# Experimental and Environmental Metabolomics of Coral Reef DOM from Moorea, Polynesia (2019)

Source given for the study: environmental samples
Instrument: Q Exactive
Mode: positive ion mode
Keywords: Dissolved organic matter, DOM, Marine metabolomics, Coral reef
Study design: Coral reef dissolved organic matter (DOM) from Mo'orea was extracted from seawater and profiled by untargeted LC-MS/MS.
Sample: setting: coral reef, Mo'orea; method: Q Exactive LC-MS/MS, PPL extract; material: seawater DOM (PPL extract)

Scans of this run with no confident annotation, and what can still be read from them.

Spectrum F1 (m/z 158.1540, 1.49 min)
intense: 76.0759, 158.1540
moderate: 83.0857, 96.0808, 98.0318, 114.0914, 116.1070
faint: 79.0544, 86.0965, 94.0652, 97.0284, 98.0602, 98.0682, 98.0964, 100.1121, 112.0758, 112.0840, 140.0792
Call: C9H20NO+; most likely C9H19NO as [M+H]+. No structure assigned.
Peak formulas, by exact mass: m/z 76.0759 C3H10NO+ (C6H10 lost) | m/z 83.0857 C6H11+ (C3H9NO lost) | m/z 96.0808 C6H10N+ (C3H10O lost) | m/z 98.0964 C6H12N+ (C3H8O lost) | m/z 100.1121 C6H14N+ (C3H6O lost) | m/z 114.0914 C6H12NO+ (C3H8 lost) | m/z 116.1070 C6H14NO+ (C3H6 lost) | m/z 158.1540 precursor

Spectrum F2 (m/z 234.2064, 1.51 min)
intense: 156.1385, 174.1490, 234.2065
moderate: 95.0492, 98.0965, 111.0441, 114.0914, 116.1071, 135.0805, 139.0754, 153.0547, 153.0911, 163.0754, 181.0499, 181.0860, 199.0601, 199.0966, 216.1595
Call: C12H28NO3+; most likely C12H27NO3 as [M+H]+. No structure assigned.
Peak formulas, by exact mass: m/z 95.0492 C6H7O+ (C6H21NO2 lost) | m/z 98.0965 C6H12N+ (C6H16O3 lost) | m/z 114.0914 C6H12NO+ (C6H16O2 lost) | m/z 116.1071 C6H14NO+ (C6H14O2 lost) | m/z 156.1385 C9H18NO+ (C3H10O2 lost) | m/z 174.1490 C9H20NO2+ (C3H8O lost) | m/z 234.2065 precursor

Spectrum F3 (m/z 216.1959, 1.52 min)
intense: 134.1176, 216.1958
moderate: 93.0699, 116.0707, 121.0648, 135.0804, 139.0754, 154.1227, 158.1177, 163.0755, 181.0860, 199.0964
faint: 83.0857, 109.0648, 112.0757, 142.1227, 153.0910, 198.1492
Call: C12H26NO2+; most likely C12H25NO2 as [M+H]+. No structure assigned.
Peak formulas, by exact mass: m/z 83.0857 C6H11+ (C6H15NO2 lost) | m/z 93.0699 C7H9+ (C5H17NO2 lost) | m/z 109.0648 C7H9O+ (C5H17NO lost) | m/z 112.0757 C6H10NO+ (C6H16O lost) | m/z 116.0707 C5H10NO2+ (C7H16 lost) | m/z 134.1176 C6H16NO2+ (C6H10 lost) | m/z 142.1227 C8H16NO+ (C4H10O lost) | m/z 154.1227 C9H16NO+ (C3H10O lost) | m/z 158.1177 C8H16NO2+ (C4H10 lost) | m/z 216.1958 precursor

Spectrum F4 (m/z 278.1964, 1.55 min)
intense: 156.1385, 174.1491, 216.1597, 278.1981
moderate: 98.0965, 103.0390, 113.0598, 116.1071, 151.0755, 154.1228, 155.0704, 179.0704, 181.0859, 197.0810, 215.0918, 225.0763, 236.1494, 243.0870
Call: C13H28NO5+; most likely C13H27NO5 as [M+H]+. No structure assigned.
Peak formulas, by exact mass: m/z 98.0965 C6H12N+ (C7H16O5 lost) | m/z 103.0390 C4H7O3+ (C9H21NO2 lost) | m/z 113.0598 C6H9O2+ (C7H19NO3 lost) | m/z 116.1071 C6H14NO+ (C7H14O4 lost) | m/z 151.0755 C9H11O2+ (C4H17NO3 lost) | m/z 156.1385 C9H18NO+ (C4H10O4 lost) | m/z 174.1491 C9H20NO2+ (C4H8O3 lost) | m/z 216.1597 C11H22NO3+ (C2H6O2 lost) | m/z 236.1494 C10H22NO5+ (C3H6 lost) | m/z 278.1981 precursor

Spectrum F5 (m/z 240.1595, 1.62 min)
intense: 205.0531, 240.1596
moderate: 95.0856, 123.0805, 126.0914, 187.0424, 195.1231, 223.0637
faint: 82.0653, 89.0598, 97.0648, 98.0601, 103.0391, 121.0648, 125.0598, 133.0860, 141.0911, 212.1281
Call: Best ion formula, uncertain: C13H22NO3+.

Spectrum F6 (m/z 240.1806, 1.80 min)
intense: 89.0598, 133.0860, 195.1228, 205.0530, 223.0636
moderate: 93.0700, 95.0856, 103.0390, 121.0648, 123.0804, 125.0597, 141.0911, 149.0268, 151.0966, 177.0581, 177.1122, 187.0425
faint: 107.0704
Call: C10H26NO5+; most likely C10H22O5 as [M+NH4]+. No structure assigned. Some main peaks are unassigned, so the spectrum may be mixed.

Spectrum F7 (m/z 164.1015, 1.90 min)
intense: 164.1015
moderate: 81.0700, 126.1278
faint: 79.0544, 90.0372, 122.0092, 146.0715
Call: No formula scored well. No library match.

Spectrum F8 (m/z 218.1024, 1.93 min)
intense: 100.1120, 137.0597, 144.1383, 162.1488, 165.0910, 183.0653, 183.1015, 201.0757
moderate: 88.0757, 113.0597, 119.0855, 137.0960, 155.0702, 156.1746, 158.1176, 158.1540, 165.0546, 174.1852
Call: Ion formula C9H16NO5+; adduct and structure open.

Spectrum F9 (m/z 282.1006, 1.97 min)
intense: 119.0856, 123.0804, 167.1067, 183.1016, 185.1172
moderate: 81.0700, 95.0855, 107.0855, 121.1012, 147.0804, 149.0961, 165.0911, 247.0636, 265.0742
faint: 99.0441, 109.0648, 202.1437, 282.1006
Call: C10H20NO6S+; most likely C10H16O6S as [M+NH4]+. No structure assigned.
Peak formulas, by exact mass: m/z 81.0700 C6H9+ | m/z 95.0855 C7H11+ (C3H9NO6S lost) | m/z 107.0855 C8H11+ (C2H9NO6S lost) | m/z 119.0856 C9H11+ (CH9NO6S lost) | m/z 147.0804 C10H11O+ (H9NO5S lost) | m/z 183.1016 C10H15O3+ (H5NO3S lost) | m/z 185.1172 C10H17O3+ (H3NO3S lost) | m/z 202.1437 C10H20NO3+ (SO3 lost) | m/z 247.0636 C10H15O5S+ (H2O + NH3 lost) | m/z 265.0742 C10H17O6S+ (NH3 lost) | m/z 282.1006 precursor

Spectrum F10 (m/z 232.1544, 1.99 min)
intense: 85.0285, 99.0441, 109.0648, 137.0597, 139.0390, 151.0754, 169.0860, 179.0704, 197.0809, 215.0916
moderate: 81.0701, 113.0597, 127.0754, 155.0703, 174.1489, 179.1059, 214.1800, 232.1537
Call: C11H22NO4+; most likely C11H18O4 as [M+NH4]+. No structure assigned.
Peak formulas, by exact mass: m/z 81.0701 C6H9+ (C5H13NO4 lost) | m/z 85.0285 C4H5O2+ (C7H17NO2 lost) | m/z 99.0441 C5H7O2+ (C6H15NO2 lost) | m/z 109.0648 C7H9O+ (C4H13NO3 lost) | m/z 113.0597 C6H9O2+ (C5H13NO2 lost) | m/z 127.0754 C7H11O2+ (C4H11NO2 lost) | m/z 137.0597 C8H9O2+ (C3H13NO2 lost) | m/z 151.0754 C9H11O2+ (C2H11NO2 lost) | m/z 155.0703 C8H11O3+ (C3H11NO lost) | m/z 169.0860 C9H13O3+ (C2H9NO lost) | m/z 174.1489 C9H20NO2+ (C2H2O2 lost) | m/z 179.1059 C11H15O2+ (2 H2O + NH3 lost) | m/z 232.1537 precursor

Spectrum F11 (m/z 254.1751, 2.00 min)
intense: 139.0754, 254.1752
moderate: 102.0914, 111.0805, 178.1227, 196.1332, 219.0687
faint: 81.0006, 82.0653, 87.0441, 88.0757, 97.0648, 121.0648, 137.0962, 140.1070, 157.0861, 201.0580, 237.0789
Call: C14H24NO3+; most likely C14H23NO3 as [M+H]+. No structure assigned.
Peak formulas, by exact mass: m/z 82.0653 C5H8N+ (C9H16O3 lost) | m/z 87.0441 C4H7O2+ (C10H17NO lost) | m/z 88.0757 C4H10NO+ (C10H14O2 lost) | m/z 97.0648 C6H9O+ (C8H15NO2 lost) | m/z 102.0914 C5H12NO+ (C9H12O2 lost) | m/z 111.0805 C7H11O+ (C7H13NO2 lost) | m/z 121.0648 C8H9O+ (C6H15NO2 lost) | m/z 137.0962 C9H13O+ (C5H11NO2 lost) | m/z 139.0754 C8H11O2+ (C6H13NO lost) | m/z 140.1070 C8H14NO+ (C6H10O2 lost) | m/z 157.0861 C8H13O3+ (C6H11N lost) | m/z 178.1227 C11H16NO+ (C3H8O2 lost) | m/z 196.1332 C11H18NO2+ (C3H6O lost) | m/z 254.1752 precursor

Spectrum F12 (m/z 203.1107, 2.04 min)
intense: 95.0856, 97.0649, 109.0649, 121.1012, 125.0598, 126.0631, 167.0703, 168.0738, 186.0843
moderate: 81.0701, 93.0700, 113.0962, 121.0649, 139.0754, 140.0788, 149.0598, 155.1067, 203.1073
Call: C9H16NO4+; most likely C9H12O4 as [M+NH4]+. No structure assigned. What was isolated is the M+1 isotope of that ion.

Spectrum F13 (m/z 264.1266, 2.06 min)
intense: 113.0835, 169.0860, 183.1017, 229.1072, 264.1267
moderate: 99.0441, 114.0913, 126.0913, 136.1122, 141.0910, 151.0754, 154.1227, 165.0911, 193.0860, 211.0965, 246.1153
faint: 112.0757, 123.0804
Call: Ion formula C11H22NO4S+; adduct and structure open. This scan alone may not settle the call.
Peak formulas, by exact mass: m/z 99.0441 C5H7O2+ (C6H15NO2S lost) | m/z 112.0757 C6H10NO+ (C5H12O3S lost) | m/z 114.0913 C6H12NO+ (C5H10O3S lost) | m/z 126.0913 C7H12NO+ (C4H10O3S lost) | m/z 136.1122 C9H14N+ (C2H8O4S lost) | m/z 141.0910 C8H13O2+ (C3H9NO2S lost) | m/z 151.0754 C9H11O2+ (C2H11NO2S lost) | m/z 154.1227 C9H16NO+ (C2H6O3S lost) | m/z 165.0911 C10H13O2+ (CH9NO2S lost) | m/z 169.0860 C9H13O3+ (C2H9NOS lost) | m/z 183.1017 C10H15O3+ (CH7NOS lost) | m/z 246.1153 C11H20NO3S+ (H2O lost) | m/z 264.1267 precursor

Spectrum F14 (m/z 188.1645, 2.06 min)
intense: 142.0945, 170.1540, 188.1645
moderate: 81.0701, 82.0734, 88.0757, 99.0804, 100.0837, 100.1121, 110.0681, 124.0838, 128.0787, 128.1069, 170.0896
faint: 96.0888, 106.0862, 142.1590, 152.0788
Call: C10H22NO2+; most likely C10H21NO2 as [M+H]+. No structure assigned.
Candidates for C10H21NO2 [M+H]+, with the chance of each: 6-(butylamino)hexanoic acid, CCCCNCCCCCC(=O)O 16% | other 84%
Peak formulas, by exact mass: m/z 81.0701 C6H9+ (C4H13NO2 lost) | m/z 88.0757 C4H10NO+ (C6H12O lost) | m/z 99.0804 C6H11O+ (C4H11NO lost) | m/z 100.1121 C6H14N+ (C4H8O2 lost) | m/z 106.0862 C4H12NO2+ (C6H10 lost) | m/z 128.1069 C7H14NO+ (C3H8O lost) | m/z 142.1590 C9H20N+ (CH2O2 lost) | m/z 170.1540 C10H20NO+ (H2O lost) | m/z 188.1645 precursor

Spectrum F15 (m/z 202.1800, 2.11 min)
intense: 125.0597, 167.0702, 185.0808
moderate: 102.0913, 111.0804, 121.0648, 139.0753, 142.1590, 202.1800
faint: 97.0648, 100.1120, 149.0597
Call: Ion formula C11H24NO2+; adduct and structure open. This scan alone may not settle the call. Some main peaks are unassigned, so the spectrum may be mixed.

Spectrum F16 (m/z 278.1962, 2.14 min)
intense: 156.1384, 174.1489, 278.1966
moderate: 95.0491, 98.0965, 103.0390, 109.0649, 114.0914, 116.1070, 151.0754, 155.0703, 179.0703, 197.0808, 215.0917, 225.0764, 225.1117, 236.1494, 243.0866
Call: C13H28NO5+; most likely C13H27NO5 as [M+H]+. No structure assigned.
Peak formulas, by exact mass: m/z 95.0491 C6H7O+ (C7H21NO4 lost) | m/z 98.0965 C6H12N+ (C7H16O5 lost) | m/z 103.0390 C4H7O3+ (C9H21NO2 lost) | m/z 109.0649 C7H9O+ (C6H19NO4 lost) | m/z 114.0914 C6H12NO+ (C7H16O4 lost) | m/z 116.1070 C6H14NO+ (C7H14O4 lost) | m/z 151.0754 C9H11O2+ (C4H17NO3 lost) | m/z 156.1384 C9H18NO+ (C4H10O4 lost) | m/z 174.1489 C9H20NO2+ (C4H8O3 lost) | m/z 236.1494 C10H22NO5+ (C3H6 lost) | m/z 278.1966 precursor

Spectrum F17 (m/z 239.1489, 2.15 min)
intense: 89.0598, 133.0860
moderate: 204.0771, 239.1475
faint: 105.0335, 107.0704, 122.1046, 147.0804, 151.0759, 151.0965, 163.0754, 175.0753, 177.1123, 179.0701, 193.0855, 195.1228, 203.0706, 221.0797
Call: [M+H]+ of C10H22O6, probably pentaethylene glycol, OCCOCCOCCOCCOCCO.
Candidates for C10H22O6 [M+H]+, with the chance of each: pentaethylene glycol, OCCOCCOCCOCCOCCO 85% | other 15%
Peak formulas, by exact mass: m/z 89.0598 C4H9O2+ (*CCOCCO) | m/z 239.1475 precursor

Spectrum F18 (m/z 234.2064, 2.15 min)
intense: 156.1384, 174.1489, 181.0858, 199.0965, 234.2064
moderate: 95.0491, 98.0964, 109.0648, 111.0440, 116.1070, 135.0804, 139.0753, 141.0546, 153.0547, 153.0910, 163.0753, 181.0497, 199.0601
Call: C12H28NO3+; most likely C12H27NO3 as [M+H]+. No structure assigned.

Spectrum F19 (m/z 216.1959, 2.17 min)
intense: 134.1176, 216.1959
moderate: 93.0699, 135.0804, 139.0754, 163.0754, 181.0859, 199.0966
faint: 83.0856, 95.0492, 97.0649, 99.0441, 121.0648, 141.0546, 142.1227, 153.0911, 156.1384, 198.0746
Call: C12H26NO2+; most likely C12H25NO2 as [M+H]+. No structure assigned.

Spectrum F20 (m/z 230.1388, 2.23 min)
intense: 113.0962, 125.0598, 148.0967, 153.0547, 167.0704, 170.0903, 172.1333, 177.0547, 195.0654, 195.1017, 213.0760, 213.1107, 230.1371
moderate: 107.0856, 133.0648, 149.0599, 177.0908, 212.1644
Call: Ion formula C11H20NO4+; adduct and structure open.
Peak formulas, by exact mass: m/z 107.0856 C8H11+ (C3H9NO4 lost) | m/z 113.0962 C7H13O+ (C4H7NO3 lost) | m/z 125.0598 C7H9O2+ (C4H11NO2 lost) | m/z 133.0648 C9H9O+ (C2H11NO3 lost) | m/z 149.0599 C9H9O2+ (C2H11NO2 lost) | m/z 153.0547 C8H9O3+ (C3H11NO lost) | m/z 167.0704 C9H11O3+ (C2H9NO lost) | m/z 172.1333 C9H18NO2+ (C2H2O2 lost) | m/z 177.0908 C11H13O2+ (2 H2O + NH3 lost) | m/z 195.1017 C11H15O3+ (H2O + NH3 lost) | m/z 230.1371 precursor

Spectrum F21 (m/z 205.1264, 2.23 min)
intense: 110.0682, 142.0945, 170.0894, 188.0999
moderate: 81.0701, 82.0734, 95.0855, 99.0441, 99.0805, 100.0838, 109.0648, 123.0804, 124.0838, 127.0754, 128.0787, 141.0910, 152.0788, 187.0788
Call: Ion formula C9H18NO4+; adduct and structure open. What was isolated is the M+1 isotope of that ion.

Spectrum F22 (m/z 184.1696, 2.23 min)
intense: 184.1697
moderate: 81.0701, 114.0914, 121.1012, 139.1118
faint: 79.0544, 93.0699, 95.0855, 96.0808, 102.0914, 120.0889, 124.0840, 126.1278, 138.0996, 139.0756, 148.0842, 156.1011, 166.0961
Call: C11H22NO+; most likely C11H21NO as [M+H]+. No structure assigned.
Peak formulas, by exact mass: m/z 79.0544 C6H7+ (C5H15NO lost) | m/z 81.0701 C6H9+ (C5H13NO lost) | m/z 93.0699 C7H9+ (C4H13NO lost) | m/z 95.0855 C7H11+ (C4H11NO lost) | m/z 96.0808 C6H10N+ (C5H12O lost) | m/z 102.0914 C5H12NO+ (C6H10 lost) | m/z 114.0914 C6H12NO+ (C5H10 lost) | m/z 126.1278 C8H16N+ (C3H6O lost) | m/z 139.1118 C9H15O+ (C2H7N lost) | m/z 184.1697 precursor

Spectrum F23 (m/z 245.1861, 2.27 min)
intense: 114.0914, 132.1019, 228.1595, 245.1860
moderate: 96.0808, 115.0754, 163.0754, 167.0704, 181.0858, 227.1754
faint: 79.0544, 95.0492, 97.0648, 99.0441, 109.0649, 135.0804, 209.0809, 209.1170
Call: [M+H]+ of C12H24N2O3, probably N-(6-aminohexanoyl)-6-aminohexanoic acid, NCCCCCC(=O)NCCCCCC(=O)O. Class: Fatty Acyls.
Candidates for C12H24N2O3 [M+H]+, with the chance of each: N-(6-aminohexanoyl)-6-aminohexanoic acid, NCCCCCC(=O)NCCCCCC(=O)O 72% | other 28%
Peak formulas, by exact mass: m/z 79.0544 C6H7+ (C6H18N2O3 lost) | m/z 95.0492 C6H7O+ (C6H18N2O2 lost) | m/z 96.0808 C6H10N+ (C6H15NO3 lost) | m/z 97.0648 C6H9O+ (C6H16N2O2 lost) | m/z 99.0441 C5H7O2+ (C7H18N2O lost) | m/z 109.0649 C7H9O+ (C5H16N2O2 lost) | m/z 114.0914 C6H12NO+ (*C(=O)CCCCCN) | m/z 115.0754 C6H11O2+ (*CCCCCC(=O)O) | m/z 132.1019 C6H14NO2+ (*NCCCCCC(=O)O) | m/z 227.1754 C12H23N2O2+ (H2O lost) | m/z 228.1595 C12H22NO3+ (NH3 lost) | m/z 245.1860 precursor

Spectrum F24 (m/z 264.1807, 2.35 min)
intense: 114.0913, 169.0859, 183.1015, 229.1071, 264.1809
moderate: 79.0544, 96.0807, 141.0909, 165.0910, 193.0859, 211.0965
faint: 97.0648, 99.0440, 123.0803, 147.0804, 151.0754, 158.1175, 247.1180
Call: Best ion formula, uncertain: C12H26NO5+.
Peak formulas, by exact mass: m/z 79.0544 C6H7+ (C6H19NO5 lost) | m/z 96.0807 C6H10N+ (C6H16O5 lost) | m/z 99.0440 C5H7O2+ (C7H19NO3 lost) | m/z 114.0913 C6H12NO+ (C6H14O4 lost) | m/z 141.0909 C8H13O2+ (C4H13NO3 lost) | m/z 165.0910 C10H13O2+ (C2H13NO3 lost) | m/z 169.0859 C9H13O3+ (C3H13NO2 lost) | m/z 183.1015 C10H15O3+ (C2H11NO2 lost) | m/z 264.1809 precursor

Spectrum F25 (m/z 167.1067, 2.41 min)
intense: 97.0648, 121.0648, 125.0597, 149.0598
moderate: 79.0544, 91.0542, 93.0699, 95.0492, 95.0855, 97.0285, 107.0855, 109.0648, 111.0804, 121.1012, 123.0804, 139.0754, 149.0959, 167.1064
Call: Ion formula C10H15O2+; adduct and structure open.
Peak formulas, by exact mass: m/z 79.0544 C6H7+ (C4H8O2 lost) | m/z 91.0542 C7H7+ (C3H8O2 lost) | m/z 93.0699 C7H9+ (C3H6O2 lost) | m/z 95.0492 C6H7O+ (C4H8O lost) | m/z 95.0855 C7H11+ (C3H4O2 lost) | m/z 97.0285 C5H5O2+ (C5H10 lost) | m/z 97.0648 C6H9O+ (C4H6O lost) | m/z 107.0855 C8H11+ (C2H4O2 lost) | m/z 109.0648 C7H9O+ (C3H6O lost) | m/z 111.0804 C7H11O+ (C3H4O lost) | m/z 121.0648 C8H9O+ (C2H6O lost) | m/z 125.0597 C7H9O2+ (C3H6 lost) | m/z 139.0754 C8H11O2+ (C2H4 lost) | m/z 167.1064 precursor
